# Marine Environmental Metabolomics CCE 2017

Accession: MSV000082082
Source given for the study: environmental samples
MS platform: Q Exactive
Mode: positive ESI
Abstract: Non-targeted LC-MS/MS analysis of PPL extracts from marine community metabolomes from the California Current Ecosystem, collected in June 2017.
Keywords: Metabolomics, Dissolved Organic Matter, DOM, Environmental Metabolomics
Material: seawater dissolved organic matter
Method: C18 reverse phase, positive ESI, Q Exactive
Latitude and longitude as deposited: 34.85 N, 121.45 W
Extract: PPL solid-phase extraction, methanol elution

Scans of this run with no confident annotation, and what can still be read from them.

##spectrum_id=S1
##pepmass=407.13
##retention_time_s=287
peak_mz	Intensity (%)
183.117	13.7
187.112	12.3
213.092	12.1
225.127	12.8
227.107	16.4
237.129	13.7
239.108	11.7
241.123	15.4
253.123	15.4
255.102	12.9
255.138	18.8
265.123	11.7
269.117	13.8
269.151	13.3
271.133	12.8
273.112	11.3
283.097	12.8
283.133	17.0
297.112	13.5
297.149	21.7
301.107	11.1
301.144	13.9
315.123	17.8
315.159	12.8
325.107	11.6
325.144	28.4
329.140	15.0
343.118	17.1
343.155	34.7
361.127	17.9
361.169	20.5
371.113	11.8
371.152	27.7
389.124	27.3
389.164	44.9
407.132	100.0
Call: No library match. No formula scored well.

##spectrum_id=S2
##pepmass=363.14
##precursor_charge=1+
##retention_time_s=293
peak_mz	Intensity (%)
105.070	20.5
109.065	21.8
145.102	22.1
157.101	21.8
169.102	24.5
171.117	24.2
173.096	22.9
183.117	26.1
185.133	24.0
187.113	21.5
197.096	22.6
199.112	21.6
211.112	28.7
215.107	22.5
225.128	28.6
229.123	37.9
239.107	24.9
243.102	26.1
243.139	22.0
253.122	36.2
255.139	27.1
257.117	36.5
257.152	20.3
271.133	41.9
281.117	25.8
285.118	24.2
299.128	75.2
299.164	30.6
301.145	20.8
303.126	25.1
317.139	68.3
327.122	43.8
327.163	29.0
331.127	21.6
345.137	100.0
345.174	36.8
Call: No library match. No formula scored well. Fragments with one fitting formula: 171.117 C13H15+, 169.102 C13H13+, 109.065 C7H9O+, 105.070 C8H9+.

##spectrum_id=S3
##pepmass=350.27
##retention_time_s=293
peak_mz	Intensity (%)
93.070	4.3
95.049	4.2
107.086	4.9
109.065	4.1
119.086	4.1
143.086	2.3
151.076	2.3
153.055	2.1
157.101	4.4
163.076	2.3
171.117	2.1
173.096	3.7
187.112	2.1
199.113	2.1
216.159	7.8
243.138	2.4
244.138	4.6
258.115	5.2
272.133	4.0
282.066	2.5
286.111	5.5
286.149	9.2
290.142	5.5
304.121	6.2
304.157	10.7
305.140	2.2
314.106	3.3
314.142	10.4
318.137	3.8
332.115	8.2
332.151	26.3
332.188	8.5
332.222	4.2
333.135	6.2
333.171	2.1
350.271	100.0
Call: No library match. No formula scored well. Fragments with one fitting formula: 143.086 C11H11+, 119.086 C9H11+, 109.065 C7H9O+, 107.086 C8H11+, 95.049 C6H7O+, 93.070 C7H9+.

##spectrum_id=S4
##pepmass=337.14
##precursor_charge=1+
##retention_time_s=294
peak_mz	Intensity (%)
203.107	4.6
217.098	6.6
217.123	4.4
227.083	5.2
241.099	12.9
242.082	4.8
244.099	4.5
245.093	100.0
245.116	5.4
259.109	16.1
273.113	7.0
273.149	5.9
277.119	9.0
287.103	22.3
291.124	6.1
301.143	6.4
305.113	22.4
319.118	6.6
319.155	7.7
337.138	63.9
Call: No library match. No formula scored well.

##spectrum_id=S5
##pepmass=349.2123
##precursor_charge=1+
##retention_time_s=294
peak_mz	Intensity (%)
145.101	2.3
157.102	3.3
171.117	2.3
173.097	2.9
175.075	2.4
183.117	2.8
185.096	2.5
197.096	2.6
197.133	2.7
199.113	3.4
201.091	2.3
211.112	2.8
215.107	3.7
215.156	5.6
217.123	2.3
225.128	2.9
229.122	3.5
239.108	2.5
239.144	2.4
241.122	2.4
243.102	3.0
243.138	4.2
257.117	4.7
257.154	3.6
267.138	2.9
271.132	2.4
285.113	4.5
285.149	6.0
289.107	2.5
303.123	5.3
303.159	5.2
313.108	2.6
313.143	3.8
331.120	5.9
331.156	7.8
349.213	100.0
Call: Likely calcium adduct ion: CaC13H33N4O4+.

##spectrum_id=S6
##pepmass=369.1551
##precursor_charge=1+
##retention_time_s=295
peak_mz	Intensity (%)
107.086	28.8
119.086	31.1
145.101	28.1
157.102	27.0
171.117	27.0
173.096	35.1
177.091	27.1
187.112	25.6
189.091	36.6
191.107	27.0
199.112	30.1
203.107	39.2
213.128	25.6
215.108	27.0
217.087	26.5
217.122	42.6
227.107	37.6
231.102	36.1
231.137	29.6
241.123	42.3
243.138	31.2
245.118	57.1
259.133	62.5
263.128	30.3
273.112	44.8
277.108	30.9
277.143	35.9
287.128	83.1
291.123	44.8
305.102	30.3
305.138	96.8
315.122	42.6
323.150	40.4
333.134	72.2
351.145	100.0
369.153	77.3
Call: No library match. No formula scored well. Fragments with one fitting formula: 171.117 C13H15+, 119.086 C9H11+, 107.086 C8H11+.

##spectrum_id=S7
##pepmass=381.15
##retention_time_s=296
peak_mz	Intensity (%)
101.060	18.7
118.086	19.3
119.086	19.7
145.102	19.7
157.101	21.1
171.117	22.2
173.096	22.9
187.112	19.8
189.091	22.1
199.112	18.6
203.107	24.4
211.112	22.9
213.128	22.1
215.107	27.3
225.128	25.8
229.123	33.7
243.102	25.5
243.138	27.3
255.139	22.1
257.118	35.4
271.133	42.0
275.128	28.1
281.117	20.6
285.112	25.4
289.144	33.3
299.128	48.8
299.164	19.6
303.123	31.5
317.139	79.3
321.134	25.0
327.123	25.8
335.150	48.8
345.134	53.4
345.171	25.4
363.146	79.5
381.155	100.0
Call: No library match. No formula scored well. Fragments with one fitting formula: 171.117 C13H15+, 119.086 C9H11+, 118.086 C5H12NO2+, 101.060 C5H9O2+.

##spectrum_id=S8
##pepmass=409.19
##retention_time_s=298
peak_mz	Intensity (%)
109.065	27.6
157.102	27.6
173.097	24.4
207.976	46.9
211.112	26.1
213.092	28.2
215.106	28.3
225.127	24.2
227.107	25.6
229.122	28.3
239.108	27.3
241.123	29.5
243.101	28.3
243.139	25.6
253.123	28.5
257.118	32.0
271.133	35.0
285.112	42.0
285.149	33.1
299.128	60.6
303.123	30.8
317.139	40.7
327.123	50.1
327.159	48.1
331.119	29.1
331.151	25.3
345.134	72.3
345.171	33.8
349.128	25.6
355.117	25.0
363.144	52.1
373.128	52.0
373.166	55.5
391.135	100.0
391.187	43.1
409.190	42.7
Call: Likely calcium adduct ion: CaC17H36NO5Cl+.

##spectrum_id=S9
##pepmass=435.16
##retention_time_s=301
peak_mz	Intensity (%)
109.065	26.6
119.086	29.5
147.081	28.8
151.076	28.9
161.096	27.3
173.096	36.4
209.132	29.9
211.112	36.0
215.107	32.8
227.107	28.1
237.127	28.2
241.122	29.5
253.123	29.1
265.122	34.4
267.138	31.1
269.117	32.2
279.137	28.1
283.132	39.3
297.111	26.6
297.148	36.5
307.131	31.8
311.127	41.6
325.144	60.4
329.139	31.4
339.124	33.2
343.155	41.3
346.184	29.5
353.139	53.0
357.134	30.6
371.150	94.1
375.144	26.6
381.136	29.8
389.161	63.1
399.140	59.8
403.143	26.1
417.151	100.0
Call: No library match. No formula scored well. Fragments with one fitting formula: 119.086 C9H11+, 109.065 C7H9O+.

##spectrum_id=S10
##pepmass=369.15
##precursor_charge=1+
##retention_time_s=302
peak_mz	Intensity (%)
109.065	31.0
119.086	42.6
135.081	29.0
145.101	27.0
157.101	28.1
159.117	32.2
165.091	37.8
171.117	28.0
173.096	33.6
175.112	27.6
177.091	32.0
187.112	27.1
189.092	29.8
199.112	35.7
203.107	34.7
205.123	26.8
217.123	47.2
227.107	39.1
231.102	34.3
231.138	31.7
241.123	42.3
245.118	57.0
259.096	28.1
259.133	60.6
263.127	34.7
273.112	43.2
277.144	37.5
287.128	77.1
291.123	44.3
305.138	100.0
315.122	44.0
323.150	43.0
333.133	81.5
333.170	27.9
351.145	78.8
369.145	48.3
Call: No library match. No formula scored well. Fragments with one fitting formula: 171.117 C13H15+, 159.117 C12H15+, 135.081 C9H11O+, 119.086 C9H11+, 109.065 C7H9O+.

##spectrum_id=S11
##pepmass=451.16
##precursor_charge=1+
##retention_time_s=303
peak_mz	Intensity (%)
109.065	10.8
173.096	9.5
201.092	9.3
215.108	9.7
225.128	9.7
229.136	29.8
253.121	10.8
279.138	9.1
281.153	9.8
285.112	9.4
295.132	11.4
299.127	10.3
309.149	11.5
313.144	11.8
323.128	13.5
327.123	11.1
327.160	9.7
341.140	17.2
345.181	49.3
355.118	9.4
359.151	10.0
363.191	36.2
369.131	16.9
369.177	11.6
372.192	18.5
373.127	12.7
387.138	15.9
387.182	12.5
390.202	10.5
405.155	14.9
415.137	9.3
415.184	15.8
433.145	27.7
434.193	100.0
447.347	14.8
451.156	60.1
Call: Likely metal adduct ion.

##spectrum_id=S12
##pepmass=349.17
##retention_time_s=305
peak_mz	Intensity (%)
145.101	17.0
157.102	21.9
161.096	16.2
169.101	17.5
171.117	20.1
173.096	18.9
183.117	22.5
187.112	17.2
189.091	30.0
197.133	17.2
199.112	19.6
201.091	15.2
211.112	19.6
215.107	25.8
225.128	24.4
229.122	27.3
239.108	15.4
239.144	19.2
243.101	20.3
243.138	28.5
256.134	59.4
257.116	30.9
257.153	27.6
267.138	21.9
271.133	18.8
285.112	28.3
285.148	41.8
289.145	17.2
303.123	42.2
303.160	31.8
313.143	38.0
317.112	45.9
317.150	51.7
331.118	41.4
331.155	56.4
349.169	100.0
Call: Likely calcium adduct ion: CaC13H31N3O3S+.

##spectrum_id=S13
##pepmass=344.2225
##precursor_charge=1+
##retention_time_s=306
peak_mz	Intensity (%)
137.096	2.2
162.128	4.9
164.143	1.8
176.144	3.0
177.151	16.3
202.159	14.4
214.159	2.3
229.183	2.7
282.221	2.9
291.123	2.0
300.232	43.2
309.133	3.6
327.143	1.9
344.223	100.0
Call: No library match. No formula scored well. Fragments with one fitting formula: 162.128 C11H16N+, 137.096 C9H13O+.

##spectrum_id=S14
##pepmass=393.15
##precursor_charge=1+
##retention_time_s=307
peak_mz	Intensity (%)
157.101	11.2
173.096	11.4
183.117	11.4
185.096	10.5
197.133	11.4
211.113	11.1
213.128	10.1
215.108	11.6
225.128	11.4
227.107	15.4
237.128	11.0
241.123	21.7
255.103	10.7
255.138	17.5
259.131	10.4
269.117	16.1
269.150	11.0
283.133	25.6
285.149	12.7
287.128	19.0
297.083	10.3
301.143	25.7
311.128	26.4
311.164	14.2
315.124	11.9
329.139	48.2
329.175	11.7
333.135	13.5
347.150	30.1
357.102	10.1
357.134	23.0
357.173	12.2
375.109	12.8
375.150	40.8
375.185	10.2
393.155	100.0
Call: Likely calcium adduct ion: CaC15H31NO6S+.

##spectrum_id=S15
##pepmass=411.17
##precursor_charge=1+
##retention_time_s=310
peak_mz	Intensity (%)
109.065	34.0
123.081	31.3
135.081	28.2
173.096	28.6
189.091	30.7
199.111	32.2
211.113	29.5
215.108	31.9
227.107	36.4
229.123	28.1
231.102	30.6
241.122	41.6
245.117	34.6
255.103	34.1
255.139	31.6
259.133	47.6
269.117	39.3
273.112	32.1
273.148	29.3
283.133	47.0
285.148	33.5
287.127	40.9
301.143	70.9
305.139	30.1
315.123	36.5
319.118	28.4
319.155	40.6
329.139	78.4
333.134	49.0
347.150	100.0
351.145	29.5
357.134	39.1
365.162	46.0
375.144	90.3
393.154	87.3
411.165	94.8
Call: Likely calcium adduct ion: CaC16H34NO6Cl+. A better scan would help confirm this.

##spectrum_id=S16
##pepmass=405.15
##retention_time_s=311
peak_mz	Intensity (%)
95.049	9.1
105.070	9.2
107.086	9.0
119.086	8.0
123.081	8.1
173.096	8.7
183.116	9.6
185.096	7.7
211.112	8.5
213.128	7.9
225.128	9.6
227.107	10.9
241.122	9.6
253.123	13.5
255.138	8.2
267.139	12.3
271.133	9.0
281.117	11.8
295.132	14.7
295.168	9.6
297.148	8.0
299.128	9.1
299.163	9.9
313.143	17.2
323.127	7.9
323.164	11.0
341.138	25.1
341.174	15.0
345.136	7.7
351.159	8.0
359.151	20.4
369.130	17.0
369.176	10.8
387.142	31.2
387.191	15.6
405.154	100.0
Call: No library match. No formula scored well. Fragments with one fitting formula: 123.081 C8H11O+, 119.086 C9H11+, 107.086 C8H11+, 105.070 C8H9+, 95.049 C6H7O+.
